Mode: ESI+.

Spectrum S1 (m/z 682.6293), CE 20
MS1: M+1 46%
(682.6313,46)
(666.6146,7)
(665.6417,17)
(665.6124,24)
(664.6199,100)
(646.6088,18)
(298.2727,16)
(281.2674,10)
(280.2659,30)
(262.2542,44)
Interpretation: The ion is C42H84NO5+. This scan alone may not settle the call. tR 5.7 min.

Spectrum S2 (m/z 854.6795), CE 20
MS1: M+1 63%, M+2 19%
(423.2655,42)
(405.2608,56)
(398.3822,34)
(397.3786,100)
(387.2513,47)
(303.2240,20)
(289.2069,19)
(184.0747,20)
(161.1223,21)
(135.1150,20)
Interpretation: The ion is C53H92NO7+. This scan alone may not settle the call. tR 5.7 min.

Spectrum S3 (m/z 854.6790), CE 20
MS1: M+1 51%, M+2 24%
(659.6061,21)
(659.5811,46)
(407.2941,32) C28H39O2+
(405.2677,13) C27H35NO2+•
(397.3693,100) C25H49O3+
(387.2560,26)
(369.2512,13) C20H35NO5+•
(337.2771,83) C24H35N+•
(184.0735,13) C9H12O4+•
(121.1040,13)
Interpretation: Ion formula probably C53H92NO7+. This scan alone may not settle the call. Confidence 0.73. tR 5.7 min.

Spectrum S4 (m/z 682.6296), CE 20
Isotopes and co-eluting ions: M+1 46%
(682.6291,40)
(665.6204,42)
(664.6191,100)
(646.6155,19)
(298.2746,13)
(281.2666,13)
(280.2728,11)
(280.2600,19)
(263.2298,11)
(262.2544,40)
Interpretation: The ion is C42H84NO5+. This scan alone may not settle the call. tR 5.7 min.

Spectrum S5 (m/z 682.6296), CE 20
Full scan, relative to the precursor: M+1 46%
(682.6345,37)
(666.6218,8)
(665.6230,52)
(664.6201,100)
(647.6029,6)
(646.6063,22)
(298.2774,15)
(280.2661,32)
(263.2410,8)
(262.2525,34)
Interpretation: The ion is C42H84NO5+. This scan alone may not settle the call. tR 5.7 min.

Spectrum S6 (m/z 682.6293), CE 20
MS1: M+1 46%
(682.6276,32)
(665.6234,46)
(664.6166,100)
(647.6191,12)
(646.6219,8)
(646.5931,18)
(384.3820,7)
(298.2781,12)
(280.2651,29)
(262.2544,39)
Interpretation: The ion is C42H84NO5+. This scan alone may not settle the call. tR 5.7 min.

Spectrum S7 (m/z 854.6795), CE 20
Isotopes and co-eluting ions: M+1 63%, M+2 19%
(672.5976,39) C43H78NO4+
(423.2639,34) C23H37NO6+•
(407.2819,28) C24H39O5+
(405.2516,44) C23H35NO5+•
(397.3834,100) C29H49+
(397.3549,47)
(392.2007,35)
(387.2575,30) C27H33NO+•
(369.2468,50) C27H31N+•
(317.2341,40) C17H33O5+
Interpretation: The ion is C53H92NO7+. This scan alone may not settle the call. Confidence 0.95. tR 5.7 min.

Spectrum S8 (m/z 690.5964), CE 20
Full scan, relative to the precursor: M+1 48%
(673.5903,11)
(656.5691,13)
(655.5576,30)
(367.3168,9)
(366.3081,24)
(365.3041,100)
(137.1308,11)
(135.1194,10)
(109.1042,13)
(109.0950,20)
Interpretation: Ion formula probably C43H80NO5+. This scan alone may not settle the call. tR 5.7 min.

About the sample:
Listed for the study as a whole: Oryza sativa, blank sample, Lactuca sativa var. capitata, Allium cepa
Mass spectrometer: Waters Xevo G2 Q-Tof
This injection: tissue: leaf, stem; organism: Lagenaria siceraria; growth med: soil (promix and vermiculite)
Title: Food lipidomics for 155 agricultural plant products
